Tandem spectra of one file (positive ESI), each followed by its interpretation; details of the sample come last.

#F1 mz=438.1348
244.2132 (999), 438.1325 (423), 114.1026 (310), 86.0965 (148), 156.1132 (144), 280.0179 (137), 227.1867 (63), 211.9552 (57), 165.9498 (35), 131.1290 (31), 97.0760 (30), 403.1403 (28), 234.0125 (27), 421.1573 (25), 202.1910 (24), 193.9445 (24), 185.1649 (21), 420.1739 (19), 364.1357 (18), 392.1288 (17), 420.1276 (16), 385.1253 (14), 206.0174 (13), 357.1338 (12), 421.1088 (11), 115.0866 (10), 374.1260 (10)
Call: Fragments with one fitting formula: 156.1132 C7H14N3O+, 114.1026 C5H12N3+, 86.0965 C5H12N+. No formula scored well. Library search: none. Elutes at 229 s.

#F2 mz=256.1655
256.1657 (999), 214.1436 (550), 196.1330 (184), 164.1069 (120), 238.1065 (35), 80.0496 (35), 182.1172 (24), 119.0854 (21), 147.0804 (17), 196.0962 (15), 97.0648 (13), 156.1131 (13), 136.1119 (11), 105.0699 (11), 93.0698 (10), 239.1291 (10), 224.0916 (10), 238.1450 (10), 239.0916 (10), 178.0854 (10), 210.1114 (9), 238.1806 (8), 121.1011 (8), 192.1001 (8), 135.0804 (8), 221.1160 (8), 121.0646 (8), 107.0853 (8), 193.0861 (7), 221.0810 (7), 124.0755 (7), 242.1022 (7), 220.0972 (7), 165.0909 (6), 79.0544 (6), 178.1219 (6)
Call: Likely formula C12H21N3O3 ([M+H]+, ion C12H22N3O3+). (p = 0.87). Elutes at 229 s.
Peak assignments: 256.1657 precursor; 214.1436 C11H20NO3+ (CH2N2 lost); 196.1330 C11H18NO2+ (CH4N2O lost); 182.1172 C10H16NO2+ (C2H6N2O lost); 164.1069 C10H14NO+ (C2H8N2O2 lost); 80.0496 C5H6N+

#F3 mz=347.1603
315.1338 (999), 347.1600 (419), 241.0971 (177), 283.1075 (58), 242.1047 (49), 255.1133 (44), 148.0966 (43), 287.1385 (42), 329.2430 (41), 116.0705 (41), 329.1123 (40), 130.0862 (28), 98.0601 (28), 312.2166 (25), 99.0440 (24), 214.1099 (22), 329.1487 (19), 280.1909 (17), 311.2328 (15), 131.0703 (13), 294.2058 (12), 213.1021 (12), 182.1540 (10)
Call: Tentatively COc1cc(-c2nc3c(n2O)C(=O)CC(C)(C)C3)cc(OC)c1OC or a related isomer (C18H22N2O5, [M+H]+). (p = 0.52). Elutes at 231 s.
Peak assignments: 347.1600 precursor; 315.1338 C17H19N2O4+ (CH4O lost); 287.1385 C16H19N2O3+ (C2H4O2 lost); 283.1075 C16H15N2O3+ (C2H8O2 lost); 255.1133 C15H15N2O2+ (C3H8O3 lost); 241.0971 C14H13N2O2+; 148.0966 C6H14NO3+; 116.0705 C5H10NO2+

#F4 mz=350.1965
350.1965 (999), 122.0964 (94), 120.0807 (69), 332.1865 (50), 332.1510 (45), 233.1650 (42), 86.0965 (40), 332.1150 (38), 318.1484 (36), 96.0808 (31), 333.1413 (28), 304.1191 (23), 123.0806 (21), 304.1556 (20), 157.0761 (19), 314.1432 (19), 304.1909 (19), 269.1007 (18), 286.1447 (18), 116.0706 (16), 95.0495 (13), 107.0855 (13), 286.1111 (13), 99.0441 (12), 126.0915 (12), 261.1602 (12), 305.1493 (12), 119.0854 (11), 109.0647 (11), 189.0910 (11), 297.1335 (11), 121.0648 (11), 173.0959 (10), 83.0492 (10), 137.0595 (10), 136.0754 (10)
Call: Tentative composition C19H28NO5+. (p = 0.88). Elutes at 232 s.
Peak assignments: 350.1965 precursor; 332.1865 C19H26NO4+ (H2O lost); 304.1909 C18H26NO3+ (CH2O2 lost); 286.1447 C17H20NO3+ (C2H8O2 lost); 189.0910 C12H13O2+; 173.0959 C12H13O+; 137.0595 C8H9O2+; 136.0754 C8H10NO+; 126.0915 C7H12NO+; 123.0806 C8H11O+; 122.0964 C8H12N+; 121.0648 C8H9O+; 120.0807 C8H10N+; 119.0854 C9H11+; 116.0706 C5H10NO2+; 109.0647 C7H9O+; 107.0855 C8H11+; 99.0441 C5H7O2+; 96.0808 C6H10N+; 95.0495 C6H7O+; 86.0965 C5H12N+; 83.0492 C5H7O+

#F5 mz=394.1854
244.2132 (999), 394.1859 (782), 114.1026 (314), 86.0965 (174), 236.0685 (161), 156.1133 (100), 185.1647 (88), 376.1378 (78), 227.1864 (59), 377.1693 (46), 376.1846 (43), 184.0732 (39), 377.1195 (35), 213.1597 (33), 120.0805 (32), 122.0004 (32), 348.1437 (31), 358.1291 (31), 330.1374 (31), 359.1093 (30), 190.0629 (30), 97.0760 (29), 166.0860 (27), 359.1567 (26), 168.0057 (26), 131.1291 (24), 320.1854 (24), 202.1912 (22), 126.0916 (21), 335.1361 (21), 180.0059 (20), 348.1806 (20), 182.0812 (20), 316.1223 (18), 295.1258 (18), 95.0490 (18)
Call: Fragments with one fitting formula: 156.1133 C7H14N3O+, 114.1026 C5H12N3+, 86.0965 C5H12N+. Tentative formulas, best first: C15H29ClN5O5+ (score 0.11, explains 75%). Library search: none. Elutes at 233 s.

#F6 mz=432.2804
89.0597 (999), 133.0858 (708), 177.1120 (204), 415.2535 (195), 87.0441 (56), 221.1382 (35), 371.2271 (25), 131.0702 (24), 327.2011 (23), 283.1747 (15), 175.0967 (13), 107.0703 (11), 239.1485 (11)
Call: [M+NH4]+ of C18H38O10, probably Nonaethylene glycol, OCCOCCOCCOCCOCCOCCOCCOCCOCCO. Class: Organooxygen compounds. (p = 0.88). Elutes at 233 s.
Peak assignments: 415.2535 C18H39O10+ (NH3 lost); 177.1120 C8H17O4+ from *CCOCCOCCOCCO; 133.0858 C6H13O3+ from *CCOCCOCCO; 89.0597 C4H9O2+ from *CCOCCO; 87.0441 C4H7O2+
Structure candidates for C18H38O10 [M+NH4]+, most likely first: Nonaethylene glycol, OCCOCCOCCOCCOCCOCCOCCOCCOCCO 0.88; not listed 0.12

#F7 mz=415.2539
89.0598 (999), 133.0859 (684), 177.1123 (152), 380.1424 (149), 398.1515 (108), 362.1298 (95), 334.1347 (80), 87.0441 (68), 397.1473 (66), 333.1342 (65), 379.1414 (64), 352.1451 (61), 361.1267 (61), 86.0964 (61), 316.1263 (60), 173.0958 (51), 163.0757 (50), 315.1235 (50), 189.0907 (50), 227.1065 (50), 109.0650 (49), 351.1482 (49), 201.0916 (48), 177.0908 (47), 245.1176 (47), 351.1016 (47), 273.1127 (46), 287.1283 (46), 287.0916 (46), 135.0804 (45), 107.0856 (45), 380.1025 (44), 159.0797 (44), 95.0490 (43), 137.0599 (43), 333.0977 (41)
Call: [M+H]+ of C18H38O10, probably Nonaethylene glycol, OCCOCCOCCOCCOCCOCCOCCOCCOCCO. This scan alone may not settle the call. (p = 0.77). Elutes at 234 s.
Peak assignments: 227.1065 C15H15O2+; 201.0916 C13H13O2+; 189.0907 C12H13O2+; 177.1123 C8H17O4+ from *CCOCCOCCOCCO; 177.0908 C11H13O2+; 173.0958 C12H13O+; 163.0757 C10H11O2+; 159.0797 C11H11O+; 137.0599 C8H9O2+; 135.0804 C9H11O+; 133.0859 C6H13O3+ from *CCOCCOCCO; 109.0650 C7H9O+; 107.0856 C8H11+; 95.0490 C6H7O+; 89.0598 C4H9O2+ from *CCOCCO; 87.0441 C4H7O2+
Structure candidates for C18H38O10 [M+H]+, most likely first: Nonaethylene glycol, OCCOCCOCCOCCOCCOCCOCCOCCOCCO 0.77; not listed 0.23

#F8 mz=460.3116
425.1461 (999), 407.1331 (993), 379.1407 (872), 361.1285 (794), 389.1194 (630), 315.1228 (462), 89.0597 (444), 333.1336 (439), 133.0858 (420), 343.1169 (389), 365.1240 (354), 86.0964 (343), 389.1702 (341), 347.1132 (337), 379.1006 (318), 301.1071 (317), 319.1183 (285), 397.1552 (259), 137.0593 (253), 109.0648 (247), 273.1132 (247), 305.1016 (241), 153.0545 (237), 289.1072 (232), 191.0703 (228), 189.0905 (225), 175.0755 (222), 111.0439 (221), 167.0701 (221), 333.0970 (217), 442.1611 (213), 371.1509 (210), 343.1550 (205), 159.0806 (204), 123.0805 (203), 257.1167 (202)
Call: Tentative composition C20H46NO10+. This scan alone may not settle the call. Much of the strong signal is not assigned to this ion. Elutes at 234 s.

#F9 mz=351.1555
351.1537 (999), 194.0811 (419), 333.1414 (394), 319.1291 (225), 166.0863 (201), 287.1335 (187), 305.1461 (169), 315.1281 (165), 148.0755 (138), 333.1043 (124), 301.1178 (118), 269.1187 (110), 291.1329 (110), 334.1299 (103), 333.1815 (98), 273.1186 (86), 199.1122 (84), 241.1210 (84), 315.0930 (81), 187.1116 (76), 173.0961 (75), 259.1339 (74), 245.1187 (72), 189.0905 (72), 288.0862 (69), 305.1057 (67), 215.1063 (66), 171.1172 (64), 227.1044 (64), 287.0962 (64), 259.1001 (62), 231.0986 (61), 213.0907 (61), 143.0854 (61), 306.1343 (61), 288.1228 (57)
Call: Likely formula C17H22N2O6 ([M+H]+, ion C17H23N2O6+). (p = 0.72). Elutes at 235 s.
Peak assignments: 351.1537 precursor; 319.1291 C16H19N2O5+ (CH4O lost); 306.1343 C16H20NO5+ (CH3NO lost); 301.1178 C16H17N2O4+ (CH6O2 lost); 291.1329 C15H19N2O4+ (C2H4O2 lost); 288.1228 C16H18NO4+ (CH5NO2 lost); 288.0862 C15H14NO5+ (C2H9NO lost); 215.1063 C14H15O2+; 213.0907 C14H13O2+; 199.1122 C14H15O+; 194.0811 C10H12NO3+; 189.0905 C12H13O2+; 187.1116 C13H15O+; 173.0961 C12H13O+; 171.1172 C13H15+; 166.0863 C9H12NO2+; 148.0755 C9H10NO+; 143.0854 C11H11+
Structure candidates for C17H22N2O6 [M+H]+, most likely first: COCCNC(=O)c1c(-c2ccc(OC)c(OC)c2)noc1C(C)O 0.10; not listed 0.90

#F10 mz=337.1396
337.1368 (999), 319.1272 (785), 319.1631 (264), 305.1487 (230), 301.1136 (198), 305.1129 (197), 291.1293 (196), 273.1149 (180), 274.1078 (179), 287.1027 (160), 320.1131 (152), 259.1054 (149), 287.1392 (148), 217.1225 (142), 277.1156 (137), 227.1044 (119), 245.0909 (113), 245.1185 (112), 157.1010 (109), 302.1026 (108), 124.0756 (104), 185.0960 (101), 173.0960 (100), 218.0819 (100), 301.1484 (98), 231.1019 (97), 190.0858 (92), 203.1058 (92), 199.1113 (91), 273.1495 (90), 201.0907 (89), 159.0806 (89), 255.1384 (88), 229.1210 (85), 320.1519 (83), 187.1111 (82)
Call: Mass differences fit NH3 to 320.1131, CH4O to 305.1129, H2O + NH3 to 302.1026. Fragments with one fitting formula: 157.1010 C12H13+, 124.0756 C7H10NO+. No formula scored well. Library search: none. Elutes at 235 s.

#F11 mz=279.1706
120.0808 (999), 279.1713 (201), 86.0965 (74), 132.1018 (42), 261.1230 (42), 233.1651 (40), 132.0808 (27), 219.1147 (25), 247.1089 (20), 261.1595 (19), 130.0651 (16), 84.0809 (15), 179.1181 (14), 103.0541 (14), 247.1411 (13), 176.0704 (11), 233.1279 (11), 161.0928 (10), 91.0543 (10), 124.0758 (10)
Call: Tentatively H-Phe-Leu-OH, CC(C)CC(NC(=O)C(N)Cc1ccccc1)C(=O)O or a related isomer (C15H22N2O3, [M+H]+). Class: Carboxylic acids and derivatives. (p = 0.52). Elutes at 236 s.
Peak assignments: 279.1713 precursor; 132.1018 C6H14NO2+; 120.0808 C8H10N+; 86.0965 C5H12N+

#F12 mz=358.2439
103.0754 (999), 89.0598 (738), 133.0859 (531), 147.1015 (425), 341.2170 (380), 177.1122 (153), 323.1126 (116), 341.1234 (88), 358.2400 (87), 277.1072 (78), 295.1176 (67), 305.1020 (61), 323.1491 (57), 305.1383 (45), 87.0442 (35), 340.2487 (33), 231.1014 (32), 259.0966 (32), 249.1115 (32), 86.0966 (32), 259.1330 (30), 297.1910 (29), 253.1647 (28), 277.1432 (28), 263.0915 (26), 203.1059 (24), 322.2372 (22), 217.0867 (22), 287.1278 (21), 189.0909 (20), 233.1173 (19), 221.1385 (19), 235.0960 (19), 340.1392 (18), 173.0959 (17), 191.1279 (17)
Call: Tentatively COCCOCCOCCOCCOCCOCCOCCO or a related isomer (C15H32O8, [M+NH4]+). Class: Organooxygen compounds. (p = 0.51). Elutes at 240 s.
Peak assignments: 358.2400 precursor; 341.2170 C15H33O8+ (NH3 lost); 177.1122 C8H17O4+; 147.1015 C7H15O3+; 133.0859 C6H13O3+; 103.0754 C5H11O2+; 89.0598 C4H9O2+
Structure candidates for C15H32O8 [M+NH4]+, most likely first: COCCOCCOCCOCCOCCOCCOCCO 0.40; not listed 0.60

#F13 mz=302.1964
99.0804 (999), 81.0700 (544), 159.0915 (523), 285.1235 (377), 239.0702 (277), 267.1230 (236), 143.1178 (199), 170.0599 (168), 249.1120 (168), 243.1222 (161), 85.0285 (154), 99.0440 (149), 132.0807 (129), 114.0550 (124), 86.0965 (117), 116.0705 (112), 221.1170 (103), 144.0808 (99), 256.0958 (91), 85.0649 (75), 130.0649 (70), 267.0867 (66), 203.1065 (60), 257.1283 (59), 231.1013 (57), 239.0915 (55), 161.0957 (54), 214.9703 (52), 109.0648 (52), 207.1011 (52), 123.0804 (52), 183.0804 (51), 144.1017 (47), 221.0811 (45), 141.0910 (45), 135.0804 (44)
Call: Mass differences fit C3H9N to 243.1222. Fragments with one fitting formula: 159.0915 C10H11N2+, 143.1178 C7H15N2O+, 123.0804 C8H11O+, 116.0705 C5H10NO2+, 114.0550 C5H8NO2+, 109.0648 C7H9O+, 99.0804 C6H11O+, 99.0440 C5H7O2+, 86.0965 C5H12N+, 85.0649 C5H9O+, 85.0285 C4H5O2+, 81.0700 C6H9+. No formula scored well. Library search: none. Elutes at 241 s.

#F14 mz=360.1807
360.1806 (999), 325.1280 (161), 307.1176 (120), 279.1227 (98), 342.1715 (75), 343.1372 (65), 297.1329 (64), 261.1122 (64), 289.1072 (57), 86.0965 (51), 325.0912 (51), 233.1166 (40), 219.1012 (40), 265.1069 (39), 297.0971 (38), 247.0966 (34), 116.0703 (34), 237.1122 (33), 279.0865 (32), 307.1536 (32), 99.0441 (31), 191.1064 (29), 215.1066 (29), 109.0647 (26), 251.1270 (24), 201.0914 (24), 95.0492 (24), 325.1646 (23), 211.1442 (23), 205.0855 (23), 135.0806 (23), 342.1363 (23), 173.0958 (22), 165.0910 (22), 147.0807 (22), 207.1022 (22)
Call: The ion is C20H26NO5+. This scan alone may not settle the call. (p = 0.97). Elutes at 241 s.
Peak assignments: 360.1806 precursor; 307.1536 C17H23O5+ (C3H3N lost); 289.1072 C16H17O5+ (C4H9N lost); 279.1227 C15H19O5+ (C5H7N lost); 265.1069 C14H17O5+ (C6H9N lost); 261.1122 C15H17O4+ (C5H9NO lost); 251.1270 C14H19O4+; 247.0966 C14H15O4+; 237.1122 C13H17O4+; 233.1166 C14H17O3+; 219.1012 C13H15O3+; 215.1066 C14H15O2+; 207.1022 C12H15O3+; 205.0855 C12H13O3+; 201.0914 C13H13O2+; 191.1064 C12H15O2+; 173.0958 C12H13O+; 165.0910 C10H13O2+; 147.0807 C10H11O+; 135.0806 C9H11O+; 116.0703 C5H10NO2+; 109.0647 C7H9O+; 99.0441 C5H7O2+; 95.0492 C6H7O+; 86.0965 C5H12N+

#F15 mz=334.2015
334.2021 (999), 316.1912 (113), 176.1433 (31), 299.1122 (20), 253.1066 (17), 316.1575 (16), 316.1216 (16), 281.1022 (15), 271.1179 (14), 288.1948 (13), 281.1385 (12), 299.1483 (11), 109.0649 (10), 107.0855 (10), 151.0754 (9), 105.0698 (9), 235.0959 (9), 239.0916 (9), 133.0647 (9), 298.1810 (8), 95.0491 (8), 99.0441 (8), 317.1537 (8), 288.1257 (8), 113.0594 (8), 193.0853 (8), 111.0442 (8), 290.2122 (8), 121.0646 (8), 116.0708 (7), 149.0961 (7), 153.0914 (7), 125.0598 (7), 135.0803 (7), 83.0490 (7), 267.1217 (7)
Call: Likely formula C19H27NO4 ([M+H]+, ion C19H28NO4+). (p = 0.75). Elutes at 242 s.
Peak assignments: 334.2021 precursor; 316.1912 C19H26NO3+ (H2O lost); 298.1810 C19H24NO2+ (2 H2O lost); 290.2122 C18H28NO2+ (CO2 lost); 288.1948 C18H26NO2+ (CH2O2 lost); 235.0959 C13H15O4+ (C6H13N lost); 193.0853 C11H13O3+; 176.1433 C12H18N+; 153.0914 C9H13O2+; 151.0754 C9H11O2+; 149.0961 C10H13O+; 135.0803 C9H11O+; 133.0647 C9H9O+; 125.0598 C7H9O2+; 121.0646 C8H9O+; 116.0708 C5H10NO2+; 113.0594 C6H9O2+; 111.0442 C6H7O2+; 109.0649 C7H9O+; 107.0855 C8H11+; 105.0698 C8H9+; 99.0441 C5H7O2+; 95.0491 C6H7O+; 83.0490 C5H7O+
Structure candidates for C19H27NO4 [M+H]+, most likely first: Drotebanol, COc1ccc2c(c1OC)C13CCN(C)C(C2)C1(O)CCC(O)C3 0.09; C=C1CC(O)C2C(OC(=O)C2N2CCCCC2)C2C(C)C(=O)CC12 0.04; not listed 0.87

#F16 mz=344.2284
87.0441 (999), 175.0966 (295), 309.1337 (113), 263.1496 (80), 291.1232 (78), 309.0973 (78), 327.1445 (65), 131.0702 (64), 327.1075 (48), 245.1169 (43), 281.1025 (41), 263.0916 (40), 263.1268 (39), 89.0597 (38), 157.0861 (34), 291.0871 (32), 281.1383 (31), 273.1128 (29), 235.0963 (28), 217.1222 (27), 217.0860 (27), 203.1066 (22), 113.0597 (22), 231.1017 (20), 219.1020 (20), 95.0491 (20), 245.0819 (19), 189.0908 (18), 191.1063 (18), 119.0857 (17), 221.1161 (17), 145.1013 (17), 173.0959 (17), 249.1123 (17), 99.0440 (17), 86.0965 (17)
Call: Tentatively heptaethylene glycol, OCCOCCOCCOCCOCCOCCOCCO (C14H30O8, [M+NH4]+). (p = 0.68). Elutes at 243 s.
Peak assignments: 263.1496 C12H23O6+ (C2H11NO2 lost); 175.0966 C8H15O4+; 131.0702 C6H11O3+; 87.0441 C4H7O2+
Structure candidates for C14H30O8 [M+NH4]+, most likely first: heptaethylene glycol, OCCOCCOCCOCCOCCOCCOCCO 0.68; not listed 0.32

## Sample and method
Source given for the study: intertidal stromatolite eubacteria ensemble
Instrument: Q Exactive
Study design: Dissolved organic matter in water from an intertidal stromatolite barrage pool was profiled at ten flagged sites over two days. The data pair with extracts of stromatolite substrate cores from the same site. Site S9 is marine water.
Setting: marine water
Extract: methanol (100%)
Site: S9
Method: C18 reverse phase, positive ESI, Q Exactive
Material: pool water (dissolved organic matter)
Study: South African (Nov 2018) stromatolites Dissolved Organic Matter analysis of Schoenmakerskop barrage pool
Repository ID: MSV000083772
